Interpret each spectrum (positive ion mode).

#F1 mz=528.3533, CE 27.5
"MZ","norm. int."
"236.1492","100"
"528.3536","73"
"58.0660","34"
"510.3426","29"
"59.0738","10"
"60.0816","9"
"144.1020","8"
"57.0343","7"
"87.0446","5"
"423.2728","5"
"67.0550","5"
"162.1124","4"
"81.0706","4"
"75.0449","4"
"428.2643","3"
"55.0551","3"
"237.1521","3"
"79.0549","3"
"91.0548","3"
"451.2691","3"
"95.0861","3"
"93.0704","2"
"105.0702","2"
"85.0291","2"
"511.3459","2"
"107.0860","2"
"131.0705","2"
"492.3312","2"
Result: Mass differences fit H2O to 510.3426. Main product ions: 510.3426 C28H48NO7+, 236.1492 C10H22NO5+, 58.0660 C3H8N+. C28H50NO8+; most likely C28H49NO8 as [M+H]+. No structure assigned. Confidence 0.80.

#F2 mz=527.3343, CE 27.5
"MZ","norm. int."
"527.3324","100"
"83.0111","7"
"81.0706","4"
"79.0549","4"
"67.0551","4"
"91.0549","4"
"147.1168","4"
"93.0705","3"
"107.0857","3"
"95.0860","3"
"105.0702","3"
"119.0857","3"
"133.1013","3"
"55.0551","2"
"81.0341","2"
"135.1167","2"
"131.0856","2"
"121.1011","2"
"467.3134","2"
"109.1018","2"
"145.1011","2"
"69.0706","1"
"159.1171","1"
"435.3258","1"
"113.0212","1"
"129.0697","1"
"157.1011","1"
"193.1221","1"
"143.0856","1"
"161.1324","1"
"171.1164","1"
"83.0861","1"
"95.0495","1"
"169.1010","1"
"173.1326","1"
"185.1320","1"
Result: Mass differences fit C2H4O2 to 467.3134. By mass alone: 91.0549 C7H7+, 81.0706 C6H9+, 79.0549 C6H7+. Possible markers: 91.0549 (benzyl or tropylium). No formula scored well. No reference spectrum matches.

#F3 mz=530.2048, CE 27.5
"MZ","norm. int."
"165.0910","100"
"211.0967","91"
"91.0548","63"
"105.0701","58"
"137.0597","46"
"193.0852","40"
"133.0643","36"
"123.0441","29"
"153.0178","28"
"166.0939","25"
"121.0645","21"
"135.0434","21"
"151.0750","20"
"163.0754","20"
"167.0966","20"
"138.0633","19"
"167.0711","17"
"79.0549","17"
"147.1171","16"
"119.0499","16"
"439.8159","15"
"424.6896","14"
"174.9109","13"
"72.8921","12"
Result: By mass alone: 123.0441 C7H7O2+, 105.0701 C8H9+, 91.0548 C7H7+. Possible markers: 91.0548 (benzyl or tropylium). No formula scored well. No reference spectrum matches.

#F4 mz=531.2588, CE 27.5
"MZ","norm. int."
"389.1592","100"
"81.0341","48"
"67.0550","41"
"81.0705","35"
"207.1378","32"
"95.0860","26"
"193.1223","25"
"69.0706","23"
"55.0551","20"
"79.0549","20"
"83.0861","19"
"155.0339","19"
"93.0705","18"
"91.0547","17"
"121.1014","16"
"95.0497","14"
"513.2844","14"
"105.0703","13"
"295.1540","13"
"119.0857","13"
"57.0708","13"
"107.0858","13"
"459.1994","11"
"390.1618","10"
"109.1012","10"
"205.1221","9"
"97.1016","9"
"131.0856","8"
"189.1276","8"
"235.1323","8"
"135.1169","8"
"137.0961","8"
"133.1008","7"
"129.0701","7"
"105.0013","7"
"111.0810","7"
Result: Fragments: 389.1592 C21H25O7+, 81.0341 C5H5O+, 67.0550 C5H7+. Best ion formula, uncertain: C29H39O9+. Confidence 0.89.

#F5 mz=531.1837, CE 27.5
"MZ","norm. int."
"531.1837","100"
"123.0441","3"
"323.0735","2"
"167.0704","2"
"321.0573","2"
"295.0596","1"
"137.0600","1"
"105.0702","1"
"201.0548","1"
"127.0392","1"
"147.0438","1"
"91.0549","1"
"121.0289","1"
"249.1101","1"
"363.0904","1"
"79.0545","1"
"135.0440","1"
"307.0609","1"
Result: Best ion formula, uncertain: C25H32NaO11+. Confidence 0.81.
Structure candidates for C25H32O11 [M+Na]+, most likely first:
- 0.12 Hirsutanonol5-O-glucoside, O=C(CCc1ccc(O)c(O)c1)CC(CCc1ccc(O)c(O)c1)OC1OC(CO)C(O)C(O)C1O
- 0.88 something else

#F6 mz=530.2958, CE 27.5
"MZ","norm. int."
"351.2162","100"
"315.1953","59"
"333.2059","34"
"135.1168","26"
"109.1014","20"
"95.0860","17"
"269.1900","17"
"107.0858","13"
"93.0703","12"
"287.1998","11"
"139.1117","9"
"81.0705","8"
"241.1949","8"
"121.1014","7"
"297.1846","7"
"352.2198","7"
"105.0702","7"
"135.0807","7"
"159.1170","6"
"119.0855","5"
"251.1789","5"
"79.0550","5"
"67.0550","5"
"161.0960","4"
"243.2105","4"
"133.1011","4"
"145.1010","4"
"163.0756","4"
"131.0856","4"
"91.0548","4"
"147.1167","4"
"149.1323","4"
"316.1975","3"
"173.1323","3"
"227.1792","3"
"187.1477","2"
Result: C26H44NO10+; most likely C26H40O10 as [M+NH4]+. No structure assigned. Confidence 0.84.

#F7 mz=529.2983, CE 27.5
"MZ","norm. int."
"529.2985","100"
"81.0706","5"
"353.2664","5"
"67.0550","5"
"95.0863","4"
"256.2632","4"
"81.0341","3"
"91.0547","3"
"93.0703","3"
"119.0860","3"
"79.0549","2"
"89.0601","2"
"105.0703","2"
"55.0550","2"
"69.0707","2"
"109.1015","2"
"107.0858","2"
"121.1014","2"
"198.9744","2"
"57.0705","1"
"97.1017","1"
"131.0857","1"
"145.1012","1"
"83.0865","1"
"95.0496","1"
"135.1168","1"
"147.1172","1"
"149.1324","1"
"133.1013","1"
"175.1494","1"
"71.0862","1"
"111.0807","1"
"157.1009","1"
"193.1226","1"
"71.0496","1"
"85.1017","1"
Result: Mass differences fit C6H8O6 to 353.2664. C27H45O10+; most likely C27H44O10 as [M+H]+. No structure assigned. Class: Fatty Acyls. Confidence 0.74.
Structure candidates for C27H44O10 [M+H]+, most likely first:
- 0.13 CCC=CCC=CCC=CCCCCCCCC(=O)OCC(O)COC1OC(C(=O)O)C(O)C(O)C1O (in silico)
- 0.87 something else

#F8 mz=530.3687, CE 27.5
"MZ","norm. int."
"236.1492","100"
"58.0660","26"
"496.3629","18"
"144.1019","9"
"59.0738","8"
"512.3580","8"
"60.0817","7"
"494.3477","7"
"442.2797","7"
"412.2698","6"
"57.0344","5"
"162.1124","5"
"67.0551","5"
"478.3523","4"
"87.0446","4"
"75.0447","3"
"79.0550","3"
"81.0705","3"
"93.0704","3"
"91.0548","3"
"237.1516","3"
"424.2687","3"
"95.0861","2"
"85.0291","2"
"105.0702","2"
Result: Main product ions: 512.3580 C28H50NO7+, 494.3477 C28H48NO6+, 236.1492 C10H22NO5+, 144.1019 C7H14NO2+, 60.0817 C3H10N+, 58.0660 C3H8N+. A weak lead: LDGTS 18:2;O2, C28H51NO8, [M+H]+. Confidence 0.59.

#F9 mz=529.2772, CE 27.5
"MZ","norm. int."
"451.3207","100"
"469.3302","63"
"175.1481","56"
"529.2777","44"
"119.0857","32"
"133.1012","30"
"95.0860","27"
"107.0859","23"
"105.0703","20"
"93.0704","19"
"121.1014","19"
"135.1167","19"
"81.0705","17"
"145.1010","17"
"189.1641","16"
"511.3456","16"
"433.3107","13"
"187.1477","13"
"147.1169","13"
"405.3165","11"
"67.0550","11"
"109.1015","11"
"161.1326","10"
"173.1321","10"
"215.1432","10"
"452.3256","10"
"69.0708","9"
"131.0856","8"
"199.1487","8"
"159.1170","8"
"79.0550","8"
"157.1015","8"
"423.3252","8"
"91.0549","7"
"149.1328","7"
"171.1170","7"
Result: By mass alone: 133.1012 C10H13+, 119.0857 C9H11+, 95.0860 C7H11+. No formula scored well. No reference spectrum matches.

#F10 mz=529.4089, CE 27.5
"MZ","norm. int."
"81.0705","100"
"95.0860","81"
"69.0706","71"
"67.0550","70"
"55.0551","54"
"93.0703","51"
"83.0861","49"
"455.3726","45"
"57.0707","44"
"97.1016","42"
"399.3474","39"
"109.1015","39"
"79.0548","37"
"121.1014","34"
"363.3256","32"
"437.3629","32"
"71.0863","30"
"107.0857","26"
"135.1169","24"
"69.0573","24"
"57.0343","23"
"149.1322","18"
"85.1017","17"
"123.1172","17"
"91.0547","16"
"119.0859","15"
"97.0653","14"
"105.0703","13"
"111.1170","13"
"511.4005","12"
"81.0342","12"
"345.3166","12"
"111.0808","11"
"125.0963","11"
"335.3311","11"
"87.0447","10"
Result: Best ion formula, uncertain: C30H57O7+. Confidence 0.65.

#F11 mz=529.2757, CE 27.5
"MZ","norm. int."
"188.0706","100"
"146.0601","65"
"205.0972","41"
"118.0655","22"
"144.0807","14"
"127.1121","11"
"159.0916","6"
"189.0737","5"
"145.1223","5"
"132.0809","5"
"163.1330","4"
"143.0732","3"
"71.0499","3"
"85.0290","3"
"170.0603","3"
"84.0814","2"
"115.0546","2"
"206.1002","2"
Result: By mass alone: 144.0807 C10H10N+, 127.1121 C8H15O+, 118.0655 C8H8N+. Tentative formulas, best first: C25H41N2O10+ 0.59. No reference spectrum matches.

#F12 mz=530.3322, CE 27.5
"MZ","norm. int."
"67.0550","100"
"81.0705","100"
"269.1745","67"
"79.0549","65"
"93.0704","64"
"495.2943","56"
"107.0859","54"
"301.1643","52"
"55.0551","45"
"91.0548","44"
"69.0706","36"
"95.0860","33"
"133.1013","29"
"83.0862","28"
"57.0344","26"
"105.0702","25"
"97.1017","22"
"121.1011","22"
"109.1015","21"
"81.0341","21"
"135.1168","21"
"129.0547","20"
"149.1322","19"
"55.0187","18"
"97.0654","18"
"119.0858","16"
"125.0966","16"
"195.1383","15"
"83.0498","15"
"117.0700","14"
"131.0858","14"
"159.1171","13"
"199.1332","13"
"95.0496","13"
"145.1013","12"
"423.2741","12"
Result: Assigned ions: 495.2943 C27H43O8+, 269.1745 C15H25O4+, 93.0704 C7H9+, 81.0705 C6H9+, 79.0549 C6H7+, 67.0550 C5H7+. C27H48NO9+; most likely C27H44O9 as [M+NH4]+. No structure assigned. Confidence 0.80.

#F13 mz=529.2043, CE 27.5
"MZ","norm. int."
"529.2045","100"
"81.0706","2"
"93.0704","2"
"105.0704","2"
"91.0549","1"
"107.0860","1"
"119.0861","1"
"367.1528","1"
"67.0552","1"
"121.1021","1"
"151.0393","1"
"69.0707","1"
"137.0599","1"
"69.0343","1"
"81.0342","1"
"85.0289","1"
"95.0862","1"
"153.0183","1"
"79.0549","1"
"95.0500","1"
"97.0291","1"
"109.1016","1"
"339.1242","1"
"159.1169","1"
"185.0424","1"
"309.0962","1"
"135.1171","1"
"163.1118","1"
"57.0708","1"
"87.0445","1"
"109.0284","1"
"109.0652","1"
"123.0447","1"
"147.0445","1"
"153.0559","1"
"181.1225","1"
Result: Mass differences fit C6H10O5 to 367.1528. Main product ions: 93.0704 C7H9+, 81.0706 C6H9+. Best ion formula, uncertain: C26H34NaO10+. Confidence 0.60.

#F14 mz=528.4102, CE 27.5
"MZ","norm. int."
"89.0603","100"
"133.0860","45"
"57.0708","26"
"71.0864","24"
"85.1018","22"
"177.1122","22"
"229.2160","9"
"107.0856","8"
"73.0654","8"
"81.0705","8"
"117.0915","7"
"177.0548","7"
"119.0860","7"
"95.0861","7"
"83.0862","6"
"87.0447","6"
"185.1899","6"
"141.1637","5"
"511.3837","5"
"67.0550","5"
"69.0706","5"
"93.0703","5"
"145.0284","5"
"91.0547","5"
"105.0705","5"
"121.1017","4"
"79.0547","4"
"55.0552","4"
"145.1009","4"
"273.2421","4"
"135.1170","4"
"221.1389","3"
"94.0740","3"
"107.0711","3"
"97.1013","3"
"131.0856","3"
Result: [M+NH4]+ of C26H54O9; a weak lead is CCCCCCCCCCOCCOCCOCCOCCOCCOCCOCCOCCO or something close to it. Class: Organooxygen compounds. Confidence 0.69.
Structure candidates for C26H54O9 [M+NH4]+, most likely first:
- 0.69 CCCCCCCCCCOCCOCCOCCOCCOCCOCCOCCOCCO
- 0.31 something else

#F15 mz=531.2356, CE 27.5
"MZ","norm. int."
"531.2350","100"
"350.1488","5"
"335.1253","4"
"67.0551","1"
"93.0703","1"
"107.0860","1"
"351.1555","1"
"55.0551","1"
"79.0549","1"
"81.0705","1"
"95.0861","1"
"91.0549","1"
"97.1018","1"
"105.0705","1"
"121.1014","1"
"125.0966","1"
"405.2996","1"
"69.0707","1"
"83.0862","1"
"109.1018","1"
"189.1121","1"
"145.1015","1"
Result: By mass alone: 107.0860 C8H11+, 93.0703 C7H9+, 79.0549 C6H7+. No formula scored well. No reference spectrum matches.

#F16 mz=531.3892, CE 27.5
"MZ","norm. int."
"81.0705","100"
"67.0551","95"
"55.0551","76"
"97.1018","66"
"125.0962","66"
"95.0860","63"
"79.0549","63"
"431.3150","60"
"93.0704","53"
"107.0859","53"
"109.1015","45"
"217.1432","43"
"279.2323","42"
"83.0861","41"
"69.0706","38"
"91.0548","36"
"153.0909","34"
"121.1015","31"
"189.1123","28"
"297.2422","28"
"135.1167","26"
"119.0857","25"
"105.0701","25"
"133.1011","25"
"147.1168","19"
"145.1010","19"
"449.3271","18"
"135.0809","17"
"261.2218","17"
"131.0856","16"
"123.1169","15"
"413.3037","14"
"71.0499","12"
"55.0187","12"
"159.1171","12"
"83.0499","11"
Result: By mass alone: 125.0962 C8H13O+, 97.1018 C7H13+, 81.0705 C6H9+. No formula scored well. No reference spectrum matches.

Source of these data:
Study organism: Callistemon rigidus
Instrument: Q Exactive
Data set: Reference metabolome of Callistemon rigidus, several tissues, redundant spectra removed
